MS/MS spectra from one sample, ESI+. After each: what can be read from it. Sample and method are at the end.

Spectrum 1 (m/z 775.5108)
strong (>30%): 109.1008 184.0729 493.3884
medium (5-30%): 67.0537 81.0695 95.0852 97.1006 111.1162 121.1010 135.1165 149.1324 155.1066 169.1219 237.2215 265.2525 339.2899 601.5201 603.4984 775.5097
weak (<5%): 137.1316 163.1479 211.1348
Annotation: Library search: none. Formula: undetermined. Fragments with one fitting formula: 149.1324 C11H17+, 135.1165 C10H15+, 121.1010 C9H13+, 111.1162 C8H15+, 109.1008 C8H13+, 97.1006 C7H13+, 95.0852 C7H11+, 81.0695 C6H9+, 67.0537 C5H7+. Retention 17.4 min.

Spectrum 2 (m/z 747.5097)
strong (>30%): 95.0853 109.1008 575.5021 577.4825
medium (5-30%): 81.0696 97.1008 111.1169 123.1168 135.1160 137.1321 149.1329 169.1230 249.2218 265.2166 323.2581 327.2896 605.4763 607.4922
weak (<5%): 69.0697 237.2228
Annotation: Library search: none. Formula: undetermined. Fragments with one fitting formula: 169.1230 C10H17O2+, 149.1329 C11H17+, 137.1321 C10H17+, 135.1160 C10H15+, 123.1168 C9H15+, 111.1169 C8H15+, 109.1008 C8H13+, 97.1008 C7H13+, 95.0853 C7H11+, 81.0696 C6H9+. Retention 17.4 min.

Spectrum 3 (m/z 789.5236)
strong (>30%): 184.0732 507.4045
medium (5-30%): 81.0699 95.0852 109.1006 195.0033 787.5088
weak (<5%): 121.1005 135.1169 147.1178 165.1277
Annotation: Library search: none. Formula: undetermined. Fragments with one fitting formula: 109.1006 C8H13+, 95.0852 C7H11+, 81.0699 C6H9+. Retention 17.4 min.

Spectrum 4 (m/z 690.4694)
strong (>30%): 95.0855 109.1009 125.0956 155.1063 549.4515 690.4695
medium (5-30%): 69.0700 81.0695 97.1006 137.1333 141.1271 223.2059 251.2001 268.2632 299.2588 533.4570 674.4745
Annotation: Best ion formula, uncertain: C36H69NO9P+. Retention 17.4 min.
Structure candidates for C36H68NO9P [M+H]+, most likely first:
  CCCC=CCCCCCCCC(=O)OC(COC(=O)CCCCCCCC=CCCCCCCCC)COP(=O)(O)OCC(N)O: 0.13
  none of these: 0.87
Fragment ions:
  690.4695 = C36H69NO9P+ (precursor)
  549.4515 = C34H61O5+
  533.4570 = C34H61O4+
  299.2588 = C18H35O3+
  268.2632 = C17H34NO+
  251.2001 = C16H27O2+
  223.2059 = C15H27O+
  155.1063 = C9H15O2+
  141.1271 = C9H17O+
  137.1333 = C10H17+
  125.0956 = C8H13O+
  109.1009 = C8H13+
  97.1006 = C7H13+
  95.0855 = C7H11+
  81.0695 = C6H9+
  69.0700 = C5H9+

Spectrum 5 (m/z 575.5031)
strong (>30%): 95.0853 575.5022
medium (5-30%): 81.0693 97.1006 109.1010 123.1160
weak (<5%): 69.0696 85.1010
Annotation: Best ion formula, uncertain: C37H67O4+. This spectrum alone may not be enough to confirm it. Retention 17.5 min.
Fragment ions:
  575.5022 = C37H67O4+ (precursor)
  123.1160 = C9H15+
  109.1010 = C8H13+
  97.1006 = C7H13+
  95.0853 = C7H11+
  85.1010 = C6H13+
  81.0693 = C6H9+
  69.0696 = C5H9+

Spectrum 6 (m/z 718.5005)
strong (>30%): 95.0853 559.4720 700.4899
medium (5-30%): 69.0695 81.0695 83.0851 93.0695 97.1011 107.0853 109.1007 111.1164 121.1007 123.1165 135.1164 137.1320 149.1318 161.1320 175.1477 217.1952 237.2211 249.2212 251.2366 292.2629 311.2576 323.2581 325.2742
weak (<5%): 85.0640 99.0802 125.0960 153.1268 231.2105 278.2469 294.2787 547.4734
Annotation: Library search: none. Tentative formulas, best first: C38H73NO9P+ (score 0.55, explains 100%); C45H68NO6+ (score 0.22, explains 100%); C40H68N3O8+ (score 0.16, explains 100%). If right, neutral C38H72NO9P, [M+H]+. Assuming C38H73NO9P+: fragments: 700.4899 C38H71NO8P+, 559.4720 C36H63O4+, 325.2742 C20H37O3+, 323.2581 C20H35O3+, 311.2576 C19H35O3+, 294.2787 C19H36NO+, 292.2629 C19H34NO+, 278.2469 C18H32NO+, 251.2366 C17H31O+, 249.2212 C17H29O+, 237.2211 C16H29O+, 231.2105 C17H27+, 217.1952 C16H25+, 175.1477 C13H19+, 161.1320 C12H17+, 149.1318 C11H17+, 137.1320 C10H17+, 135.1164 C10H15+, 123.1165 C9H15+, 121.1007 C9H13+, 111.1164 C8H15+, 109.1007 C8H13+, 107.0853 C8H11+, 99.0802 C6H11O+, 97.1011 C7H13+, 95.0853 C7H11+, 93.0695 C7H9+, 83.0851 C6H11+, 81.0695 C6H9+, 69.0695 C5H9+. Mass differences fit H2O to 700.4899. Retention 17.5 min.

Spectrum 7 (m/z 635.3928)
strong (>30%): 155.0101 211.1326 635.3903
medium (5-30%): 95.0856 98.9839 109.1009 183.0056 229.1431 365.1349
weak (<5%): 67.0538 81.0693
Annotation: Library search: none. Tentative formulas, best first: C32H60O10P+ (score 0.21, explains 100%). Fragments with one fitting formula: 109.1009 C8H13+, 95.0856 C7H11+. Retention 17.5 min.

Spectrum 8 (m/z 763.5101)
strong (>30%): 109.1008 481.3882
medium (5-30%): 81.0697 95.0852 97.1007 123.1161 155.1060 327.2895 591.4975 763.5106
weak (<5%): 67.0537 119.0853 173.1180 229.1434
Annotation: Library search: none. Formula: undetermined. Fragments with one fitting formula: 123.1161 C9H15+, 109.1008 C8H13+, 97.1007 C7H13+, 95.0852 C7H11+, 81.0697 C6H9+. Retention 17.5 min.

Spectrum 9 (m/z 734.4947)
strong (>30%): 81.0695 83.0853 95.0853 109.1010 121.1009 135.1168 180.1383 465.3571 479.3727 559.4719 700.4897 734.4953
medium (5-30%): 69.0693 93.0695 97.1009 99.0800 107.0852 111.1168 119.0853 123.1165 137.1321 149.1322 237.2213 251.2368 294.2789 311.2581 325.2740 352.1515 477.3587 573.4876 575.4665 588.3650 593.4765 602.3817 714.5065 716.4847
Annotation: Best ion formula, uncertain: C38H73NO10P+. Retention 17.7 min.
Fragment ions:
  734.4953 = C38H73NO10P+ (precursor)
  716.4847 = C38H71NO9P+ (H2O lost)
  602.3817 = C31H57NO8P+
  593.4765 = C36H65O6+
  588.3650 = C30H55NO8P+
  575.4665 = C36H63O5+
  573.4876 = C37H65O4+
  559.4719 = C36H63O4+
  479.3727 = C29H51O5+
  477.3587 = C29H49O5+
  465.3571 = C28H49O5+
  352.1515 = C14H27NO7P+
  325.2740 = C20H37O3+
  311.2581 = C19H35O3+
  294.2789 = C19H36NO+
  251.2368 = C17H31O+
  237.2213 = C16H29O+
  180.1383 = C11H18NO+
  149.1322 = C11H17+
  137.1321 = C10H17+
  135.1168 = C10H15+
  123.1165 = C9H15+
  121.1009 = C9H13+
  119.0853 = C9H11+
  111.1168 = C8H15+
  109.1010 = C8H13+
  107.0852 = C8H11+
  99.0800 = C6H11O+
  97.1009 = C7H13+
  95.0853 = C7H11+
  93.0695 = C7H9+
  83.0853 = C6H11+
  81.0695 = C6H9+
  69.0693 = C5H9+

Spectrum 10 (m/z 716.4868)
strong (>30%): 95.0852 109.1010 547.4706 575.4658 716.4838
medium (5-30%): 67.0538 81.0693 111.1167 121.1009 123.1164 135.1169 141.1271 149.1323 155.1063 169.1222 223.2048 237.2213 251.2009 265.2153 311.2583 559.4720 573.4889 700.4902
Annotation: Best ion formula, uncertain: C38H71NO9P+. Retention 17.8 min.
Fragment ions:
  716.4838 = C38H71NO9P+ (precursor)
  575.4658 = C36H63O5+
  573.4889 = C37H65O4+
  559.4720 = C36H63O4+
  547.4706 = C35H63O4+
  311.2583 = C19H35O3+
  265.2153 = C17H29O2+
  251.2009 = C16H27O2+
  237.2213 = C16H29O+
  223.2048 = C15H27O+
  169.1222 = C10H17O2+
  155.1063 = C9H15O2+
  149.1323 = C11H17+
  141.1271 = C9H17O+
  135.1169 = C10H15+
  123.1164 = C9H15+
  121.1009 = C9H13+
  111.1167 = C8H15+
  109.1010 = C8H13+
  95.0852 = C7H11+
  81.0693 = C6H9+
  67.0538 = C5H7+

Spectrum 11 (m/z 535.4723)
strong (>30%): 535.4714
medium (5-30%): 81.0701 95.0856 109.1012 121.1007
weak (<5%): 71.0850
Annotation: Best ion formula, uncertain: C34H63O4+. Retention 17.9 min.
Fragment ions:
  535.4714 = C34H63O4+ (precursor)
  121.1007 = C9H13+
  109.1012 = C8H13+
  95.0856 = C7H11+
  81.0701 = C6H9+
  71.0850 = C5H11+

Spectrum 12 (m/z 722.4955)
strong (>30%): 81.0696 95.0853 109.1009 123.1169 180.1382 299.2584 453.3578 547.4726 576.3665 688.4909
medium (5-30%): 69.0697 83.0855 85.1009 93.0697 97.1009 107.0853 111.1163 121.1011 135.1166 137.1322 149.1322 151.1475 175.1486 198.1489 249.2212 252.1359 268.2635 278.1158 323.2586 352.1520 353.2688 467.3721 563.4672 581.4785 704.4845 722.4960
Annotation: Best ion formula, uncertain: C37H73NO10P+. This ion alone may not settle the call. Retention 17.9 min.
Fragment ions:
  722.4960 = C37H73NO10P+ (precursor)
  704.4845 = C37H71NO9P+ (H2O lost)
  581.4785 = C35H65O6+
  576.3665 = C29H55NO8P+
  563.4672 = C35H63O5+
  547.4726 = C35H63O4+
  467.3721 = C28H51O5+
  453.3578 = C27H49O5+
  353.2688 = C21H37O4+
  323.2586 = C20H35O3+
  299.2584 = C18H35O3+
  268.2635 = C17H34NO+
  252.1359 = C10H23NO4P+
  249.2212 = C17H29O+
  198.1489 = C11H20NO2+
  180.1382 = C11H18NO+
  175.1486 = C13H19+
  151.1475 = C11H19+
  149.1322 = C11H17+
  137.1322 = C10H17+
  135.1166 = C10H15+
  123.1169 = C9H15+
  121.1011 = C9H13+
  111.1163 = C8H15+
  109.1009 = C8H13+
  107.0853 = C8H11+
  97.1009 = C7H13+
  95.0853 = C7H11+
  93.0697 = C7H9+
  85.1009 = C6H13+
  83.0855 = C6H11+
  81.0696 = C6H9+
  69.0697 = C5H9+

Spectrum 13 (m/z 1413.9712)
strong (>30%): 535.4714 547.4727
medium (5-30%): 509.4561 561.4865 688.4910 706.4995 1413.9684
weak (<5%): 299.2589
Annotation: Best ion formula, uncertain: C74H143O20P2+. This ion alone may not settle the call. Much of the strong signal is not assigned to this ion. Retention 17.9 min.

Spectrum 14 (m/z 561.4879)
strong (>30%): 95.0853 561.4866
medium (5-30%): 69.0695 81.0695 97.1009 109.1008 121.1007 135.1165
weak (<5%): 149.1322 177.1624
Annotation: Best ion formula, uncertain: C36H65O4+. Retention 18.1 min.
Fragment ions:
  561.4866 = C36H65O4+ (precursor)
  149.1322 = C11H17+
  135.1165 = C10H15+
  121.1007 = C9H13+
  109.1008 = C8H13+
  97.1009 = C7H13+
  95.0853 = C7H11+
  81.0695 = C6H9+
  69.0695 = C5H9+

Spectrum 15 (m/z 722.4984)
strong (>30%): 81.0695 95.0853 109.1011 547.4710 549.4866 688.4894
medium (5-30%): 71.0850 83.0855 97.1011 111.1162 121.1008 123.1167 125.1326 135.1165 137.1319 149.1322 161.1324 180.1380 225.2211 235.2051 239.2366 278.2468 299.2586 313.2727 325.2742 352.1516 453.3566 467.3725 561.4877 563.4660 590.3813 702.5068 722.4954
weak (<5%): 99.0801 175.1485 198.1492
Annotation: Best ion formula, uncertain: C37H73NO10P+. Retention 18.4 min.
Fragment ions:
  722.4954 = C37H73NO10P+ (precursor)
  590.3813 = C30H57NO8P+
  563.4660 = C35H63O5+
  561.4877 = C36H65O4+
  549.4866 = C35H65O4+
  547.4710 = C35H63O4+
  467.3725 = C28H51O5+
  453.3566 = C27H49O5+
  352.1516 = C14H27NO7P+
  325.2742 = C20H37O3+
  313.2727 = C19H37O3+
  299.2586 = C18H35O3+
  278.2468 = C18H32NO+
  239.2366 = C16H31O+
  235.2051 = C16H27O+
  225.2211 = C15H29O+
  198.1492 = C11H20NO2+
  180.1380 = C11H18NO+
  161.1324 = C12H17+
  149.1322 = C11H17+
  137.1319 = C10H17+
  135.1165 = C10H15+
  125.1326 = C9H17+
  123.1167 = C9H15+
  121.1008 = C9H13+
  111.1162 = C8H15+
  109.1011 = C8H13+
  99.0801 = C6H11O+
  97.1011 = C7H13+
  95.0853 = C7H11+
  83.0855 = C6H11+
  81.0695 = C6H9+
  71.0850 = C5H11+

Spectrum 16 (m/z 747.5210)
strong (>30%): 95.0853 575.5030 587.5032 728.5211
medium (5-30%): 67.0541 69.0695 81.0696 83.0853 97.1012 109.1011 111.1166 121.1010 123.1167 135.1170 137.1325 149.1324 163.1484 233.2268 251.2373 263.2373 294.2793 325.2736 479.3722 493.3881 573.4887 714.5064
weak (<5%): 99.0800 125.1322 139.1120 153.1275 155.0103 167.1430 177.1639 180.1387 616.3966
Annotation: Best ion formula, uncertain: C40H76O10P+. Retention 18.6 min.
Fragment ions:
  587.5032 = C38H67O4+
  575.5030 = C37H67O4+
  573.4887 = C37H65O4+
  493.3881 = C30H53O5+
  479.3722 = C29H51O5+
  325.2736 = C20H37O3+
  263.2373 = C18H31O+
  251.2373 = C17H31O+
  233.2268 = C17H29+
  177.1639 = C13H21+
  163.1484 = C12H19+
  153.1275 = C10H17O+
  149.1324 = C11H17+
  137.1325 = C10H17+
  135.1170 = C10H15+
  123.1167 = C9H15+
  121.1010 = C9H13+
  111.1166 = C8H15+
  109.1011 = C8H13+
  97.1012 = C7H13+
  95.0853 = C7H11+
  83.0853 = C6H11+
  81.0696 = C6H9+
  69.0695 = C5H9+
  67.0541 = C5H7+

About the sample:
Sample origin: Pleionea
Instrument: impact II
Strain: CnH1-48
Medium: agar
Extract: Lyophilized
Project: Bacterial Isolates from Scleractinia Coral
